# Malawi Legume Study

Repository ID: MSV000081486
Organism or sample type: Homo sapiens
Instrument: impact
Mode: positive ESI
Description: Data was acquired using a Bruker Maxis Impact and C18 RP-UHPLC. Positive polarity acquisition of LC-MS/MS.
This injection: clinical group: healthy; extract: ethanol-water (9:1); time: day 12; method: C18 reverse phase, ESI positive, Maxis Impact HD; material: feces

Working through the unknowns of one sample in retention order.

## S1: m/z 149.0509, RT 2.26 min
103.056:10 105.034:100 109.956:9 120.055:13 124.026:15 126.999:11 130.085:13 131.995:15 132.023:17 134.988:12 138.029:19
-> Neutral losses: NH3 to 132.023.

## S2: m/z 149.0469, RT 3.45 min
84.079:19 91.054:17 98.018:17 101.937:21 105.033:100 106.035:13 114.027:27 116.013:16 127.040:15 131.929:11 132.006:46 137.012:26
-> Ranked ion formulas (unconfirmed): C6H5N4O+, score 0.36. Small ions: 91.054 C7H7+. Commonly read as 91.054 (benzyl or tropylium), though other structures fit.

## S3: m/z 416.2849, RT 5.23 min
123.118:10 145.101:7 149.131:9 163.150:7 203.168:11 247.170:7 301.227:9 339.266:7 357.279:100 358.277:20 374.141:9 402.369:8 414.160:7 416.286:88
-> Small ions: 145.101 C11H13+, 123.118 C9H15+.

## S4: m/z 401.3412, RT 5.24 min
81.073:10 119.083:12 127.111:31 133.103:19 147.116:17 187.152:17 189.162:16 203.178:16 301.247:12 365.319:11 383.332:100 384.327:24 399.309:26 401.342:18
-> Ion formula C27H45O2+; adduct and structure open.

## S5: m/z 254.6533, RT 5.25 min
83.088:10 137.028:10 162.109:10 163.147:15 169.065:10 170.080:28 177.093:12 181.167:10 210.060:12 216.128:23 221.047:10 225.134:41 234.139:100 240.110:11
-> Unassigned.

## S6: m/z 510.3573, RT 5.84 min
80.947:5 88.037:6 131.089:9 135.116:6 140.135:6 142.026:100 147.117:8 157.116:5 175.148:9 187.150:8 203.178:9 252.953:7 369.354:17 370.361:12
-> Ranked ion formulas (unconfirmed): C25H53NO7P+, score 0.18. Small ions: 147.117 C11H15+.

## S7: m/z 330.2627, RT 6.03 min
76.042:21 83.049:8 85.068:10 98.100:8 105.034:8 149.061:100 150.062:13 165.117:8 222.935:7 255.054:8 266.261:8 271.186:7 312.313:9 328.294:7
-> Ion formula C18H36NO4+; adduct and structure open. This scan alone may not settle the call. Some main peaks are unassigned, so the spectrum may be mixed.

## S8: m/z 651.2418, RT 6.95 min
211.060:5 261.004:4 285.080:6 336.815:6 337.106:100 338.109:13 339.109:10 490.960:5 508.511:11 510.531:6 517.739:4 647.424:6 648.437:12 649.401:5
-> Ion formula probably C33H40NaO12+.
Fragment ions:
  211.060 = C10H11O5+
  285.080 = C9H17O10+
  339.109 = C16H19O8+

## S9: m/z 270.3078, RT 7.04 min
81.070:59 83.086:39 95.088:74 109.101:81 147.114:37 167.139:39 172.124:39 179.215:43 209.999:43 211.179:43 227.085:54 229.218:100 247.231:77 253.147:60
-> Unknown.

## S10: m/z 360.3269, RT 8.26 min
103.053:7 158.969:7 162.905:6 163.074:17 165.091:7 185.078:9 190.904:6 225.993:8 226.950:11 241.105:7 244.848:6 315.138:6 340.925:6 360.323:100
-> Ion formula probably C22H43NNaO+. This ion alone may not settle the call.

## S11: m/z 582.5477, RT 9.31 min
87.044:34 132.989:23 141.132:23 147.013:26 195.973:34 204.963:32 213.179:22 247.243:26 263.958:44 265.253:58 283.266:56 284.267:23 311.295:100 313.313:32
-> Ion formula probably C36H72NO4+.
